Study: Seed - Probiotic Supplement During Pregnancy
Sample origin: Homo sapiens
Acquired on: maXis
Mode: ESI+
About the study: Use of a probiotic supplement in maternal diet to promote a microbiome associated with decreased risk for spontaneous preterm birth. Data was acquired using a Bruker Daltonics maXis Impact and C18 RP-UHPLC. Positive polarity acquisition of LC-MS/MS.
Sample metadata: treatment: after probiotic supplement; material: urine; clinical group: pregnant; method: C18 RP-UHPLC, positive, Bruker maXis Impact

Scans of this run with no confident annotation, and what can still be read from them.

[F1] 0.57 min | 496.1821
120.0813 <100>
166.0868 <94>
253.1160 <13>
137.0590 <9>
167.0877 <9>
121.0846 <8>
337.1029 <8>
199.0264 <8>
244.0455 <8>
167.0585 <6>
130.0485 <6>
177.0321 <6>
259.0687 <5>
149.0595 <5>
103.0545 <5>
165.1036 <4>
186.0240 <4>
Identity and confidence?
Small ions: 166.0868 C9H12NO2+, 120.0813 C8H10N+. Often a marker: 120.0813 (phenylalanine immonium); isomers are possible.

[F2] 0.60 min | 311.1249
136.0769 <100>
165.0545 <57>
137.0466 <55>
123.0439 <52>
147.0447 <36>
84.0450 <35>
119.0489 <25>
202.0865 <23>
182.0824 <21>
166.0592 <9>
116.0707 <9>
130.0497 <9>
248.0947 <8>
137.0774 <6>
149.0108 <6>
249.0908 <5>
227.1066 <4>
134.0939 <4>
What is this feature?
Likely Glutamyltyrosine, NC(CCC(=O)NC(Cc1ccc(O)cc1)C(=O)O)C(=O)O (C14H18N2O6, [M+H]+). Likely class: Carboxylic acids and derivatives. Estimated probability 0.87.
Assigned peaks: 84.0450 = C4H6NO+; 116.0707 = C5H10NO2+; 119.0489 = C8H7O+; 123.0439 = C7H7O2+; 130.0497 = C5H8NO3+; 136.0769 = C8H10NO+ tyrosine immonium; 137.0466 = C7H7NO2+•; 147.0447 = C9H7O2+; 165.0545 = C9H9O3+; 182.0824 = C9H12NO3+; 202.0865 = C12H12NO2+
Ranked candidates for C14H18N2O6 [M+H]+: Glutamyltyrosine, NC(CCC(=O)NC(Cc1ccc(O)cc1)C(=O)O)C(=O)O (0.87); none of these (0.13)

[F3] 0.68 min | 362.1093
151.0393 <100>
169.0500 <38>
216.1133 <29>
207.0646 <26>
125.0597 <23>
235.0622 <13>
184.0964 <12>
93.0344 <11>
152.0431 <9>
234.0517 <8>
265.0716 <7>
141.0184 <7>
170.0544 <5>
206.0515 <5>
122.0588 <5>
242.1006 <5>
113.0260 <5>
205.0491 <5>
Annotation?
Ion C14H20NO10+, likely [M+NH4]+ of C14H16O10; structure open. Estimated probability 0.76.
Assigned peaks: 93.0344 = C6H5O+; 125.0597 = C7H9O2+; 141.0184 = C6H5O4+; 151.0393 = C8H7O3+; 169.0500 = C8H9O4+; 184.0964 = C9H14NO3+; 205.0491 = C11H9O4+; 265.0716 = C13H13O6+ (loss of CH7NO4)

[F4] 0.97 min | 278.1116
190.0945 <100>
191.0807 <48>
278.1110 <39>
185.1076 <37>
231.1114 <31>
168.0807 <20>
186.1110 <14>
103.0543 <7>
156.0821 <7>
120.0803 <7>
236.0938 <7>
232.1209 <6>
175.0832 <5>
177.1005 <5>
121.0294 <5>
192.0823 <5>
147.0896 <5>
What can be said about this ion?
Composition C11H17N3NaO4+; not identified further. This ion alone may not settle the call.

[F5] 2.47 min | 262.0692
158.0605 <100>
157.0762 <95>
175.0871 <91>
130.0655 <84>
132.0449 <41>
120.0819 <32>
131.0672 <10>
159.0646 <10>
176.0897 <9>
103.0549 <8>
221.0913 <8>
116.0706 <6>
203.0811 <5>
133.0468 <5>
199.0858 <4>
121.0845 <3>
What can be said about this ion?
Small ions: 157.0762 C10H9N2+, 130.0655 C9H8N+, 116.0706 C5H10NO2+, 103.0549 C8H7+. Often a marker: 130.0655 (indole methylene); isomers are possible.

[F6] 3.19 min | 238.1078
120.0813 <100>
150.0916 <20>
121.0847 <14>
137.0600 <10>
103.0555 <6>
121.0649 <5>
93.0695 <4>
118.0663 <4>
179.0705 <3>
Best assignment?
Likely N-lactoyl-phenylalanine, CC(O)C(=O)NC(Cc1ccccc1)C(=O)O (C12H15NO4, [M+H]+). Likely class: Carboxylic acids and derivatives. Estimated probability 0.89.
Assigned peaks: 93.0695 = C7H9+; 103.0555 = C8H7+; 120.0813 = C8H10N+ phenylalanine immonium; 121.0649 = C8H9O+; 137.0600 = C8H9O2+; 150.0916 = C9H12NO+ (loss of C3H4O3)
Ranked candidates for C12H15NO4 [M+H]+: N-lactoyl-phenylalanine, CC(O)C(=O)NC(Cc1ccccc1)C(=O)O (0.89); none of these (0.11)

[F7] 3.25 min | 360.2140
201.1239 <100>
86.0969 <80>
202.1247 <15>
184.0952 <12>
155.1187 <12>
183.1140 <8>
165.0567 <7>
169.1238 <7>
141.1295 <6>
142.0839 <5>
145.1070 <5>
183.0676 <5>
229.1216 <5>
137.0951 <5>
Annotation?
Tentatively Asp-Ile-Ile, CCC(C)C(NC(=O)C(NC(=O)C(N)CC(=O)O)C(C)CC)C(=O)O or a related isomer (C16H29N3O6, [M+H]+). Estimated probability 0.51.
Assigned peaks: 86.0969 = C5H12N+; 155.1187 = C8H15N2O+; 183.1140 = C9H15N2O2+; 201.1239 = C9H17N2O3+

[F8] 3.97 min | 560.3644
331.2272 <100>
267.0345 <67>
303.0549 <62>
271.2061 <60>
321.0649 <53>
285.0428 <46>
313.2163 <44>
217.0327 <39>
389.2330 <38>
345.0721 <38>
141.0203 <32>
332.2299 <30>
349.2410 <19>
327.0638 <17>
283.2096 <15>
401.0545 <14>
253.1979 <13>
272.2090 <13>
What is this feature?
Best ion formula, uncertain: C25H54NO12+. This spectrum alone may not be enough to confirm it.

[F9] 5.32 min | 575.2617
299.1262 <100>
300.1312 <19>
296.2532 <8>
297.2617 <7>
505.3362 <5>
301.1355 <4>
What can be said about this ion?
Best ion formula, uncertain: C32H40NaO8+. Estimated probability 0.68.
Assigned peaks: 299.1262 = C16H20NaO4+
